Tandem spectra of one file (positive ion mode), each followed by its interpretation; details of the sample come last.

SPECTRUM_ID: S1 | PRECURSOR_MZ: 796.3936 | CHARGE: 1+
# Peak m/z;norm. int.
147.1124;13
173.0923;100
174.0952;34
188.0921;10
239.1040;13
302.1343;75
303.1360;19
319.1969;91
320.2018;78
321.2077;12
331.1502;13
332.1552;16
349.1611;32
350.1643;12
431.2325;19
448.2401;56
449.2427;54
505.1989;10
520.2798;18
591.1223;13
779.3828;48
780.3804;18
Low-mass fragments fit 173.0923 C7H13N2O3+, 147.1124 C6H15N2O2+. Formula: undetermined. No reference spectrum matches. Elutes at 318 s.

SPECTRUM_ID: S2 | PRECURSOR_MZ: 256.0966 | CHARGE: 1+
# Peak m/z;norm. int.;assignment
57.0707;5;
165.0701;3;
176.9619;3;
182.0965;48;C13H12N+
183.0999;10;
192.0660;2;
210.0914;38;C14H12NO+
211.0945;7;
212.0928;3;
228.1019;100;C14H14NO2+
229.1054;23;
238.9368;3;
Tentative composition C15H14NO3+. Estimated probability 0.77. Elutes at 318 s.

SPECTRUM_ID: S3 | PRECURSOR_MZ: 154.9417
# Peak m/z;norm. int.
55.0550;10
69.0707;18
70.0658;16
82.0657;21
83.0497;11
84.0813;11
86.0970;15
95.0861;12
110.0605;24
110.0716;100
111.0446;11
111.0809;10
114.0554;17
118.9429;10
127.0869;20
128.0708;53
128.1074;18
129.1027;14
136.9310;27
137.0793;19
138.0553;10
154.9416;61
Precursor loses H2O to 136.9310. Formula: undetermined. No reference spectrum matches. Elutes at 319 s.

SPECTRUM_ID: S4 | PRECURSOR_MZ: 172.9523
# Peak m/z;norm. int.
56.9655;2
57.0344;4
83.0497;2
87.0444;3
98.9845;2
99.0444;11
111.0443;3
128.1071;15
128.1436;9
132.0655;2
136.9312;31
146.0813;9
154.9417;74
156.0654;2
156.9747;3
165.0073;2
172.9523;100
Precursor loses H2O to 154.9417. Formula: undetermined. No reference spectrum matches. Elutes at 319 s.

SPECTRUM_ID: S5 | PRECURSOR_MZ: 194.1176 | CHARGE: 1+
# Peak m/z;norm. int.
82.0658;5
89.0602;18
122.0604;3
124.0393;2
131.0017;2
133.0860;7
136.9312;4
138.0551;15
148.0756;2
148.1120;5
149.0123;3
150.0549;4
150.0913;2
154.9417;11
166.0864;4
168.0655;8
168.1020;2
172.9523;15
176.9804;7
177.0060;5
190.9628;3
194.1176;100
C11H16NO2+; most likely C11H15NO2 as [M+H]+. No structure assigned. Elutes at 320 s.

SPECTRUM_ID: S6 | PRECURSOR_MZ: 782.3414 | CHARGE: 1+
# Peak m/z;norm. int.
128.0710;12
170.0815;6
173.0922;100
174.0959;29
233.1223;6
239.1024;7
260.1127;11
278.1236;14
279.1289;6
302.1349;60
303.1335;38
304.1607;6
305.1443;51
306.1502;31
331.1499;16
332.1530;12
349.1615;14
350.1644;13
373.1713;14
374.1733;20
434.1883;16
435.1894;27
Low-mass fragments fit 173.0922 C7H13N2O3+, 170.0815 C8H12NO3+, 128.0710 C6H10NO2+. Formula: undetermined. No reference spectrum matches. Elutes at 320 s.

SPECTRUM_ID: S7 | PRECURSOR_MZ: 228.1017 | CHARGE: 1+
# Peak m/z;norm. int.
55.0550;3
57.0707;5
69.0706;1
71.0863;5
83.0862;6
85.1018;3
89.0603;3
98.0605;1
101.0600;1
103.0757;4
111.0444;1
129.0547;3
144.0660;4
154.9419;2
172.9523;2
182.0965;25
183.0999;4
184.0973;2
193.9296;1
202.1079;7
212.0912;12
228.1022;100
C14H14NO2+; most likely C14H13NO2 as [M+H]+. No structure assigned. Elutes at 321 s.

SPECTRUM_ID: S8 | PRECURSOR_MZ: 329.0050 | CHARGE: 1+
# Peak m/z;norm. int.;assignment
98.9846;100;C2H4KO2+
174.9922;14;
176.9886;13;C6H6KN2S+
294.8747;2;
312.8847;22;
Tentatively sultiame, NS(=O)(=O)c1ccc(N2CCCCS2(=O)=O)cc1 or a related isomer (C10H14N2O4S2, [M+K]+). Likely class: Benzene and substituted derivatives. Estimated probability 0.65. Elutes at 322 s.
Chance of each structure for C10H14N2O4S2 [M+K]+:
49% sultiame, NS(=O)(=O)c1ccc(N2CCCCS2(=O)=O)cc1
51% none of these

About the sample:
Sample origin: Clostridium difficile
Acquired on: UHPLC dionex 3000- qExactive Focus
Preparation in this study: Peptidoglycan extracted from exponential cultures, digested with mutanolysin, reduced with sodium borohydride, analysed by UHPLC Dionex 3000 with Q Exactive Focus in 0.1% formic acid.
Genotype: csfV ΔpgdA double mutant
Material: peptidoglycan muropeptides from vegetative cells
Medium: sporulation medium
Strain: 630Δerm
Time: 6 h exponential growth
Study: 2020 LCMS CdifficilePGs deacetylation
Keywords: N-deacetylase, Lysozyme, peptidoglycan
Accession: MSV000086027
